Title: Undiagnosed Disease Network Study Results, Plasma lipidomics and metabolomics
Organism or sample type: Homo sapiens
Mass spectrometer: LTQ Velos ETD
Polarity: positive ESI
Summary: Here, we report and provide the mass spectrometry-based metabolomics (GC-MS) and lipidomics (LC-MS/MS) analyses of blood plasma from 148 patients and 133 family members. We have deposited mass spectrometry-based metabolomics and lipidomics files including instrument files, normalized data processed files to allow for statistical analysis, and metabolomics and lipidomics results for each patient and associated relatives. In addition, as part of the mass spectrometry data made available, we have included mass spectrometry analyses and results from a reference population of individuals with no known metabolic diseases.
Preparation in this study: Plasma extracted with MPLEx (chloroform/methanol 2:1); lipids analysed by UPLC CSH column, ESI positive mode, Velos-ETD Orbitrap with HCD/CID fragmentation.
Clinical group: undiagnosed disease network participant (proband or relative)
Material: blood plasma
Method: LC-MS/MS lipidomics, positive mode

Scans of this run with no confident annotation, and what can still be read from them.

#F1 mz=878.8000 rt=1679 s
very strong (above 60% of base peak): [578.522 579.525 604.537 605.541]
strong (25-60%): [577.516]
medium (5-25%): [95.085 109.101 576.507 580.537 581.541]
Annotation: Tentative composition C55H106NO6+. What was isolated is the M+2 isotope of that ion.

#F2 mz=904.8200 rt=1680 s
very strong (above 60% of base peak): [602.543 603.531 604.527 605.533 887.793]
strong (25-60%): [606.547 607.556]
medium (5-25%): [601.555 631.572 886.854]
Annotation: Tentative composition C57H108NO6+. What was isolated is the M+2 isotope of that ion. (p = 0.69)

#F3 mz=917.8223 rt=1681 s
very strong (above 60% of base peak): [618.518 [C39H70O5+•]]
strong (25-60%): [604.498 617.484 620.615 630.609 900.797 [C57H106NO6+ (NH3 lost)]]
medium (5-25%): [592.633 602.538 [C38H70N2O3+•] 603.593 629.632 [C42H81N2O+]]
Annotation: Tentative composition C57H109N2O6+. This scan alone may not settle the call. (p = 0.78).
Candidates for C57H105NO6 [M+NH4]+, with the chance of each: [3-amino-2,3-di(octadec-9-enoyloxy)propyl] octadec-9-enoate, CCCCCCCCC=CCCCCCCCC(=O)OCC(OC(=O)CCCCCCCC=CCCCCCCCC)C(N)OC(=O)CCCCCCCC=CCCCCCCCC: 11%; other: 89%

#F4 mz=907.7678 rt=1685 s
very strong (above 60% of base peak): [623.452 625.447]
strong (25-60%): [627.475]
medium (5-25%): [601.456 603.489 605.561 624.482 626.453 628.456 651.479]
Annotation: Tentative composition C57H104NaO6+. This scan alone may not settle the call.

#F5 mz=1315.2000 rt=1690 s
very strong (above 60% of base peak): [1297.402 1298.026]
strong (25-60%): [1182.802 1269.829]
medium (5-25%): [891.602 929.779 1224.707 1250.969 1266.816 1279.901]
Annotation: Composition C90H156NO4+; not identified further. Another ion of the same compound would help confirm this. Some main peaks are unassigned, so the spectrum may be mixed.

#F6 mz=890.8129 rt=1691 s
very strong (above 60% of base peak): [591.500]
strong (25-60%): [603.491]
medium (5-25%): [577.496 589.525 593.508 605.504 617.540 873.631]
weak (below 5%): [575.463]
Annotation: Tentative composition C56H108NO6+.

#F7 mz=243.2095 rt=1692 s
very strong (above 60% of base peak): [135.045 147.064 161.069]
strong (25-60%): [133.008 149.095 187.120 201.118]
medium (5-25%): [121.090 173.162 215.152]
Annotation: Composition C18H27+; not identified further. This scan alone may not settle the call. Some main peaks are unassigned, so the spectrum may be mixed.

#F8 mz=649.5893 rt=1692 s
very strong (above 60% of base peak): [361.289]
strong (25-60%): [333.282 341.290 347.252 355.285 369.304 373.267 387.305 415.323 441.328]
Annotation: Tentative composition C45H77O2+. This scan alone may not settle the call. Some main peaks are unassigned, so the spectrum may be mixed.

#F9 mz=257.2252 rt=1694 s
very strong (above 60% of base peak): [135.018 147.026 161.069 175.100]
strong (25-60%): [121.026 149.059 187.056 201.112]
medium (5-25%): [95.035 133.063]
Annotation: Composition C19H29+; not identified further. This scan alone may not settle the call. Some main peaks are unassigned, so the spectrum may be mixed.

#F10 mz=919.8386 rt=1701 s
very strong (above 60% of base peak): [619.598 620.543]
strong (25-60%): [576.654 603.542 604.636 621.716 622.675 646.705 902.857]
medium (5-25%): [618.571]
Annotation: Tentative composition C57H111N2O6+. Another ion of the same compound would help confirm this.

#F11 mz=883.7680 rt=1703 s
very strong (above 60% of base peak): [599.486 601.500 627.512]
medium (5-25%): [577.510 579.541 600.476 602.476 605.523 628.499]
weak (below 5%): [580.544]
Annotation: Composition C55H104NaO6+; not identified further. This scan alone may not settle the call. Some main peaks are unassigned, so the spectrum may be mixed.

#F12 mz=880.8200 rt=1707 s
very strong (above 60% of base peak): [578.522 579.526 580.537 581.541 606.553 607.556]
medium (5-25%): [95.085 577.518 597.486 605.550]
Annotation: Composition C55H108NO6+; not identified further. What was isolated is the M+2 isotope of that ion.

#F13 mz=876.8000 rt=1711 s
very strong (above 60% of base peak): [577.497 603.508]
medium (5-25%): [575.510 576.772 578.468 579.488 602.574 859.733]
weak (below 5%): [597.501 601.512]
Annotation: Tentative composition C55H106NO6+. Some main peaks are unassigned, so the spectrum may be mixed.

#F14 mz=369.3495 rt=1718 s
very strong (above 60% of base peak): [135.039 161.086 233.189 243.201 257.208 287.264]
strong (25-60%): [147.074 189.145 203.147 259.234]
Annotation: Composition C27H45+; not identified further. This scan alone may not settle the call. Some main peaks are unassigned, so the spectrum may be mixed.

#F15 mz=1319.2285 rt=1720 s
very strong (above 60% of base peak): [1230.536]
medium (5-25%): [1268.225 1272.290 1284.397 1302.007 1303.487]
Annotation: Composition C90H160NO4+; not identified further. Another ion of the same compound would help confirm this. Some main peaks are unassigned, so the spectrum may be mixed.

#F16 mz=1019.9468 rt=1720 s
very strong (above 60% of base peak): [1019.950 [C72H123O2+ precursor]]
strong (25-60%): [369.351 [C27H45+]]
medium (5-25%): [95.085 [C7H11+] 109.101 [C8H13+] 135.117 [C10H15+] 147.116 [C11H15+] 149.132 [C11H17+] 161.132 [C12H17+] 689.625 [C48H81O2+] 737.695 [C54H89+]]
Annotation: Ion C72H123O2+, likely [M+H]+ of C72H122O2; structure open. This scan alone may not settle the call. (p = 0.71).
Candidates for C72H122O2 [M+H]+, with the chance of each: CC(C)CCCC(C)C1CCC2C3CC=C4CC(CCCCCCCCC=CCCCCCCCC(=O)OC5CCC6(C)C(=CCC7C6CCC6(C)C(C(C)CCCC(C)C)CCC76)C5)CCC4(C)C3CCC12C: 25%; other: 75%

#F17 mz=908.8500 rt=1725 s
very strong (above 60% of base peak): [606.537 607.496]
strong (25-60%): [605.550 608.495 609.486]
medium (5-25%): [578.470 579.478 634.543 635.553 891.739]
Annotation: Tentative composition C57H112NO6+. What was isolated is the M+2 isotope of that ion.

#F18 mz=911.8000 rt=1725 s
very strong (above 60% of base peak): [911.802 [C57H108NaO6+ precursor]]
medium (5-25%): [605.550 [C39H73O4+] 606.554 607.566 [C39H75O4+] 627.532 [C39H72NaO4+] 628.536 629.547]
weak (below 5%): [608.569 630.551 655.563 [C41H76NaO4+]]
Annotation: Ion C57H108NaO6+, likely [M+Na]+ of C57H108O6; structure open. Likely class: Glycerolipids. (p = 0.87)

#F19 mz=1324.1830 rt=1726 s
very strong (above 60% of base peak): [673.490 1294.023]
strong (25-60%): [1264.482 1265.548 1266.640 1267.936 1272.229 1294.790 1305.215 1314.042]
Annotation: Composition C90H156NaO4+; not identified further. Another ion of the same compound would help confirm this.

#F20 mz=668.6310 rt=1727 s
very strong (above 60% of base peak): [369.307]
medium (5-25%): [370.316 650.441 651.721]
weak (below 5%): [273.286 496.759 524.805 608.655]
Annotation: Composition C45H82NO2+; not identified further. This scan alone may not settle the call. Some main peaks are unassigned, so the spectrum may be mixed.

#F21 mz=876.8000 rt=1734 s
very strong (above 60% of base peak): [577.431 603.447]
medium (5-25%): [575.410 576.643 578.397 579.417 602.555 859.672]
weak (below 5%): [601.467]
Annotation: Tentative composition C55H106NO6+. Some main peaks are unassigned, so the spectrum may be mixed.

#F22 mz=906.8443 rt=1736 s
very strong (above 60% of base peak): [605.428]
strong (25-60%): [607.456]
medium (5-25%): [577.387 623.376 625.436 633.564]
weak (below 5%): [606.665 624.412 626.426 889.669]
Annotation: Tentative composition C57H112NO6+. Some main peaks are unassigned, so the spectrum may be mixed.

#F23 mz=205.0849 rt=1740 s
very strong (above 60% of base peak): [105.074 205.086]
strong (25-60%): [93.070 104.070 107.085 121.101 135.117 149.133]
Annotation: Composition C12H13O3+; not identified further. This scan alone may not settle the call.

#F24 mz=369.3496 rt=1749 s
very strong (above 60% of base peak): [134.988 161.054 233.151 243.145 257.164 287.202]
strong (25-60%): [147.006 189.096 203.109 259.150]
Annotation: Composition C27H45+; not identified further. This scan alone may not settle the call. Some main peaks are unassigned, so the spectrum may be mixed.

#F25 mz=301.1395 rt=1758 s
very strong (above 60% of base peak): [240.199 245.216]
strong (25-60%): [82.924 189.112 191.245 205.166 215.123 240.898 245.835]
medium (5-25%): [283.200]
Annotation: Tentative composition C16H22NaO4+. This scan alone may not settle the call.

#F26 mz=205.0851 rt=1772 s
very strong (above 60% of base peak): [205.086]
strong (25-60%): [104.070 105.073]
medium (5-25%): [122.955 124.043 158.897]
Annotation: Tentative composition C12H13O3+. This scan alone may not settle the call.

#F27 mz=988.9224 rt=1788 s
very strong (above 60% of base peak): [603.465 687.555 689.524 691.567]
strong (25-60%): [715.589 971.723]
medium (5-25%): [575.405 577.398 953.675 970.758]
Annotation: Tentative composition C63H122NO6+. Some main peaks are unassigned, so the spectrum may be mixed.

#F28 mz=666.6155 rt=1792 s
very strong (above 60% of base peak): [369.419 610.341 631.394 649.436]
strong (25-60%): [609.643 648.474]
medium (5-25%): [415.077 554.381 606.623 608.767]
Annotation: Tentative composition C45H80NO2+. Another ion of the same compound would help confirm this. Some main peaks are unassigned, so the spectrum may be mixed.

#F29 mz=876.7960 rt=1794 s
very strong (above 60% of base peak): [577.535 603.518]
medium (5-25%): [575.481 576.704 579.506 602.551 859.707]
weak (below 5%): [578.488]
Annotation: Composition C55H106NO6+; not identified further. This scan alone may not settle the call.

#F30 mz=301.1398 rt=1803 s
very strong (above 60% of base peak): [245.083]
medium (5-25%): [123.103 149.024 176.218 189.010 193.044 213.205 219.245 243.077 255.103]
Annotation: Composition C16H22NaO4+; not identified further.

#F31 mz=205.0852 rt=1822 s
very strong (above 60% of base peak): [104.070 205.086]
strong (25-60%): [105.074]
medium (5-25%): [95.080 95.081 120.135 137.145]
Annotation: Tentative composition C12H13O3+. This scan alone may not settle the call.

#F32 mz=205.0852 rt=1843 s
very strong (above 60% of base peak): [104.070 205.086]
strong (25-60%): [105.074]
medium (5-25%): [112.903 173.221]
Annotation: Tentative composition C12H13O3+. This scan alone may not settle the call.

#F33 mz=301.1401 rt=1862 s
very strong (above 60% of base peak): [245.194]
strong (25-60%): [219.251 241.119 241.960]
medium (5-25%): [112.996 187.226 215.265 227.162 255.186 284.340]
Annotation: Tentative composition C16H22NaO4+. This scan alone may not settle the call.

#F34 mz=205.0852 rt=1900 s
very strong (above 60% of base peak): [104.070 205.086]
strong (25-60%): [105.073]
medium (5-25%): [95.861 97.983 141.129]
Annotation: Composition C12H13O3+; not identified further. This scan alone may not settle the call.
